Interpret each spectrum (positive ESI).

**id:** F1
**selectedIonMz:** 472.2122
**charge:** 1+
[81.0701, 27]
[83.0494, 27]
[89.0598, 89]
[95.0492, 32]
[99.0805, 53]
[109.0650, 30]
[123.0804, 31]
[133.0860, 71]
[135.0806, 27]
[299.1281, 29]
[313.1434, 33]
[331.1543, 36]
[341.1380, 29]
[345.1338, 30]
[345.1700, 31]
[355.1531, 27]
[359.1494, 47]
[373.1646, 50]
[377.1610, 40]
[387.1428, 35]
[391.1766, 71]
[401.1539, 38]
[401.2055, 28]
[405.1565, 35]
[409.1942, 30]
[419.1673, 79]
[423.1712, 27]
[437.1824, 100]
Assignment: Small ions: 135.0806 C9H11O+, 133.0860 C6H13O3+, 109.0650 C7H9O+, 99.0805 C6H11O+, 95.0492 C6H7O+, 89.0598 C4H9O2+, 83.0494 C5H7O+, 81.0701 C6H9+. It comes off at 246 s.

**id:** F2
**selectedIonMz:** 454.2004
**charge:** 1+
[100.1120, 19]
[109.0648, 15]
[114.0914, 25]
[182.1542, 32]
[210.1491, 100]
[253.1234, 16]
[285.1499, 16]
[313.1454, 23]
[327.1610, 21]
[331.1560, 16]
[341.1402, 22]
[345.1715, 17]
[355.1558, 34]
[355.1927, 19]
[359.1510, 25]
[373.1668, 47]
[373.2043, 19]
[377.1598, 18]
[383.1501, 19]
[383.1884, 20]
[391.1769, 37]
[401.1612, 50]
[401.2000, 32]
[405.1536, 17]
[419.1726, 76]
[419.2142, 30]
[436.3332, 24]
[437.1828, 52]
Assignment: Small ions: 114.0914 C6H12NO+, 109.0648 C7H9O+, 100.1120 C6H14N+. It comes off at 250 s.

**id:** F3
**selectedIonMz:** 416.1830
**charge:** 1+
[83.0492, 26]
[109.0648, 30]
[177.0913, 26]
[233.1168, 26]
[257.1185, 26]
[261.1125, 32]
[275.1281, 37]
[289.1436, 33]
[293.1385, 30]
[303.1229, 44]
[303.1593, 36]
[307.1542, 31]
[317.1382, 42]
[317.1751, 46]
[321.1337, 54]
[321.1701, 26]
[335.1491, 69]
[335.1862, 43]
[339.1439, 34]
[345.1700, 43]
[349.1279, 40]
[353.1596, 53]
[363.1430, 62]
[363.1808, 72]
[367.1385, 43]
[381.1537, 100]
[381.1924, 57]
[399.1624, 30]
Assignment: Small ions: 109.0648 C7H9O+, 83.0492 C5H7O+. It comes off at 253 s.

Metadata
Source given for the study: environmental samples
MS platform: Q Exactive
Study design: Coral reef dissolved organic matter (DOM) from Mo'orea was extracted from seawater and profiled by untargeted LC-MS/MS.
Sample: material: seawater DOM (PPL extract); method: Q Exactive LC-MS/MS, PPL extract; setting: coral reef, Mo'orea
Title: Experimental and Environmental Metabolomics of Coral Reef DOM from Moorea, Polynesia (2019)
